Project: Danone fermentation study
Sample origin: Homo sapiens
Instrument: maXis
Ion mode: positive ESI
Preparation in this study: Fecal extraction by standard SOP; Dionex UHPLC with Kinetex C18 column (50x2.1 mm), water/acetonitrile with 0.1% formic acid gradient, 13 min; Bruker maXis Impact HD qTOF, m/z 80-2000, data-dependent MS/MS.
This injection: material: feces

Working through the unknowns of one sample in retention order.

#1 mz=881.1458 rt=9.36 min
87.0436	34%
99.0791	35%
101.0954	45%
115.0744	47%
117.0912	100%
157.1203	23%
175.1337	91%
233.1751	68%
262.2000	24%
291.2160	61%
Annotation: By mass alone: 117.0912 C6H13O2+, 87.0436 C4H7O2+. No formula scored well. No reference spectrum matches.

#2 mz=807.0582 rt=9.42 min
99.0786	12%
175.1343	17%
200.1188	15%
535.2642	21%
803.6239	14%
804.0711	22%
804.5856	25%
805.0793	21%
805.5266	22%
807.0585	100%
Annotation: No formula scored well. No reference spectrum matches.

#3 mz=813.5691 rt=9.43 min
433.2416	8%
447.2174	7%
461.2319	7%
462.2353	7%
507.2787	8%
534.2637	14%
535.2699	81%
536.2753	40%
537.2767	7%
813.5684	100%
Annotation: [M+H]+ of C53H72N4O3; a weak lead is C=CC1=C(C)C2=NC1=CC1=NC(=CC3=C(C)C4=C(O)CC(=C5NC(=C2)C(C)C5CCC(=O)OCC=C(C)CCCC(C)CCCC(C)CCCC(C)C)C4=N3)C(CC)=C1C or something close to it.
Candidates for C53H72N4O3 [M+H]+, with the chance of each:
  C=CC1=C(C)C2=NC1=CC1=NC(=CC3=C(C)C4=C(O)CC(=C5NC(=C2)C(C)C5CCC(=O)OCC=C(C)CCCC(C)CCCC(C)CCCC(C)C)C4=N3)C(CC)=C1C, p=0.60
  none of these, p=0.40
Peaks:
  813.5684: C53H73N4O3+ precursor
  535.2699: C33H35N4O3+
  534.2637: C33H34N4O3+•
  461.2319: C30H29N4O+
  447.2174: C29H27N4O+

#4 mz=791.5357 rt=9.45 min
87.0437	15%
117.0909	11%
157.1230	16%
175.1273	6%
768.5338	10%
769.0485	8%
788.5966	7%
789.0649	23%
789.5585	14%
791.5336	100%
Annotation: By mass alone: 117.0909 C6H13O2+, 87.0437 C4H7O2+. No formula scored well. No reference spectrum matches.

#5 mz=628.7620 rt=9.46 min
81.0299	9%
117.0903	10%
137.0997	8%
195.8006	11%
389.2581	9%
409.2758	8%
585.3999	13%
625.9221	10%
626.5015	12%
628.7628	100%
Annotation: Likely inorganic or metal-containing ion. A better scan would help confirm this.

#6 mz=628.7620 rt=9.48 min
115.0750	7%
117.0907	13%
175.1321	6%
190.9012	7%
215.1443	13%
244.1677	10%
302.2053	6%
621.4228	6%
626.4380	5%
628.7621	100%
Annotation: Likely inorganic or metal-containing ion. A better scan would help confirm this.

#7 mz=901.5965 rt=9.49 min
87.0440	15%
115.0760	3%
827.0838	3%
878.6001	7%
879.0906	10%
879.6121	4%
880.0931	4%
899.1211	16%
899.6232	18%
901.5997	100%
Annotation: By mass alone: 115.0760 C6H11O2+, 87.0440 C4H7O2+. No formula scored well. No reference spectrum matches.

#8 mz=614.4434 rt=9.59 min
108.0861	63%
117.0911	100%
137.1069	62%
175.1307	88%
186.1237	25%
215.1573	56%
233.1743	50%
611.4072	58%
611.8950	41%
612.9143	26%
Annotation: By mass alone: 137.1069 C8H13N2+, 117.0911 C6H13O2+. No formula scored well. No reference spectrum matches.

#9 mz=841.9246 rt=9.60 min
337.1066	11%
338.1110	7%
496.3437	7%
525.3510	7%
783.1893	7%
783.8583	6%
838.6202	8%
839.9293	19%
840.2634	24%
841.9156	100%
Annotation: No formula scored well. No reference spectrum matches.

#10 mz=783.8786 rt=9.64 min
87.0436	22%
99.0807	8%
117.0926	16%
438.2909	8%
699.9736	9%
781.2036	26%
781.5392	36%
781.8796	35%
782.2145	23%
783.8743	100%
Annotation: By mass alone: 99.0807 C6H11O+, 87.0436 C4H7O2+. No formula scored well. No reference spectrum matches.

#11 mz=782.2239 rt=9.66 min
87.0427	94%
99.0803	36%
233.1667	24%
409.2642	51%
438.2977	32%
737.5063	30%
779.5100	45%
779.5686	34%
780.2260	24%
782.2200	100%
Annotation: By mass alone: 99.0803 C6H11O+. No formula scored well. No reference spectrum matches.

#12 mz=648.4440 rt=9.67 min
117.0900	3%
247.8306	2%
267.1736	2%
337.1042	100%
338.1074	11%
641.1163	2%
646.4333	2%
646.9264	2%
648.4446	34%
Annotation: Ranked ion formulas (unconfirmed): C37H62NO8+, score 0.11. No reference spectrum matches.

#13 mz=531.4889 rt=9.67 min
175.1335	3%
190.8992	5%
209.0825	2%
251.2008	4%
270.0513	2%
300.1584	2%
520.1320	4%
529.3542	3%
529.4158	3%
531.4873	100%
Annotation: Composition C32H64N2NaO2+; not identified further. Another ion of the same compound would help confirm this.

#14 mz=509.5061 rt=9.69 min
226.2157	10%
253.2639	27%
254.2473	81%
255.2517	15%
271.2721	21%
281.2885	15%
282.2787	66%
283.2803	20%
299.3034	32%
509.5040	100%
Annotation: [M+H]+ of C32H64N2O2; a weak lead is N-[2-(tetradecanoylamino)ethyl]hexadecanamide, CCCCCCCCCCCCCCCC(=O)NCCNC(=O)CCCCCCCCCCCCC or something close to it. A better scan would help confirm this.
Candidates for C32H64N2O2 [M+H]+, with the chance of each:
  N-[2-(tetradecanoylamino)ethyl]hexadecanamide, CCCCCCCCCCCCCCCC(=O)NCCNC(=O)CCCCCCCCCCCCC, p=0.51
  none of these, p=0.49
Peaks:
  509.5040: C32H65N2O2+ precursor
  299.3034: C18H39N2O+
  282.2787: C18H36NO+
  254.2473: C16H32NO+
  253.2639: C16H33N2+
  226.2157: C14H28NO+

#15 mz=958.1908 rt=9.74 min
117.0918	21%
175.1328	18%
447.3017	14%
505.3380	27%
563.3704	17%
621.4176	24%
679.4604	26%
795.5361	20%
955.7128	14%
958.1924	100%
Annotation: No formula scored well. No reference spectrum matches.

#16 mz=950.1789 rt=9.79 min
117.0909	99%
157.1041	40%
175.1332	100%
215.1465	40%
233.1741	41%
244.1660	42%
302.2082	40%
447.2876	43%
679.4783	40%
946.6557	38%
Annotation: By mass alone: 117.0909 C6H13O2+. No formula scored well. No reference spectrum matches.

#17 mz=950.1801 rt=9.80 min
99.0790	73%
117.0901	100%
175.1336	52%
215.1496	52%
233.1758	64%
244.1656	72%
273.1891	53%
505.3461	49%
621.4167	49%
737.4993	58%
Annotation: No formula scored well. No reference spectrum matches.

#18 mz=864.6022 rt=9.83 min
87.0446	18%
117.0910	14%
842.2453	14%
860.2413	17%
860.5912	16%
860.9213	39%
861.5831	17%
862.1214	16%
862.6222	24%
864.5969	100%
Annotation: By mass alone: 117.0910 C6H13O2+, 87.0446 C4H7O2+. No formula scored well. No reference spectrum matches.

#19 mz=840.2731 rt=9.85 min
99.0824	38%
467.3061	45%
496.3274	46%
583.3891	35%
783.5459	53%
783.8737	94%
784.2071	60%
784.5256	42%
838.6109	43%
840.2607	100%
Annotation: Neutral losses: C4H8 to 784.2071. No formula scored well. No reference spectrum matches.

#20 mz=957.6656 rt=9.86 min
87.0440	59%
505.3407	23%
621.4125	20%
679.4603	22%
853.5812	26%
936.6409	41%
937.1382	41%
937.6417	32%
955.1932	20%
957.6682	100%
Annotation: By mass alone: 87.0440 C4H7O2+. No formula scored well. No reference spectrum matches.

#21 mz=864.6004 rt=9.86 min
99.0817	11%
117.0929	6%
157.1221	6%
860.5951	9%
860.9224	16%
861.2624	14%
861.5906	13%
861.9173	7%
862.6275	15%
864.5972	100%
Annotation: By mass alone: 157.1221 C9H17O2+. No formula scored well. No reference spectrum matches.

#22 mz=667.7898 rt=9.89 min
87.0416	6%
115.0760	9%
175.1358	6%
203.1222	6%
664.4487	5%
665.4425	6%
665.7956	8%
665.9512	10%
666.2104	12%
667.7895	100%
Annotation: Likely inorganic or metal-containing ion. A better scan would help confirm this.

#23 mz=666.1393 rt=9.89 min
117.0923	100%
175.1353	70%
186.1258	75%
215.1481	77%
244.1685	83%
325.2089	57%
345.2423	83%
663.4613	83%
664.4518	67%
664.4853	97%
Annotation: Likely inorganic or metal-containing ion. A better scan would help confirm this.

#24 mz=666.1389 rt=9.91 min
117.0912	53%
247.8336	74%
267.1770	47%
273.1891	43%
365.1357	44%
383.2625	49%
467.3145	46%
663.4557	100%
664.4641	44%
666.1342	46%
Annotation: Likely inorganic or metal-containing ion. A better scan would help confirm this.

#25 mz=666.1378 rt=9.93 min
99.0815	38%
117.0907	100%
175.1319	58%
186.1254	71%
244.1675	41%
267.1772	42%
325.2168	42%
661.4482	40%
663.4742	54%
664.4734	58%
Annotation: Likely inorganic or metal-containing ion. A better scan would help confirm this.

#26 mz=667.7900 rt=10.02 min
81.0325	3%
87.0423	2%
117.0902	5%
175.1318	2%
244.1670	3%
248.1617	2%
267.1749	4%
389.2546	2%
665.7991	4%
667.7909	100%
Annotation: Likely inorganic or metal-containing ion. A better scan would help confirm this.

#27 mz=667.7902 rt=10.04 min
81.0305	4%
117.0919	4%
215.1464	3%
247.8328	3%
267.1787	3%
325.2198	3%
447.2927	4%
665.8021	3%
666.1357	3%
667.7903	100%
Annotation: Likely inorganic or metal-containing ion. A better scan would help confirm this.

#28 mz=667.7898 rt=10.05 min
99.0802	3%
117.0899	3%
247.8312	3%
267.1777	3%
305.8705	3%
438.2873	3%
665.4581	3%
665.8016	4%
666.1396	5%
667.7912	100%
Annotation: Likely inorganic or metal-containing ion. A better scan would help confirm this.

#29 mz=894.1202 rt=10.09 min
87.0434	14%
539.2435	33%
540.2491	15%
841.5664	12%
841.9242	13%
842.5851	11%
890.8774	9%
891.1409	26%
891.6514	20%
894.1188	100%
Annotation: By mass alone: 87.0434 C4H7O2+. No formula scored well. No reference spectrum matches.

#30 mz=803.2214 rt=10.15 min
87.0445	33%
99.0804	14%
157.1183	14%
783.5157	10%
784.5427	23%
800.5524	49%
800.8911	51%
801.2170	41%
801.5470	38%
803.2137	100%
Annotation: By mass alone: 99.0804 C6H11O+, 87.0445 C4H7O2+. No formula scored well. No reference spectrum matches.
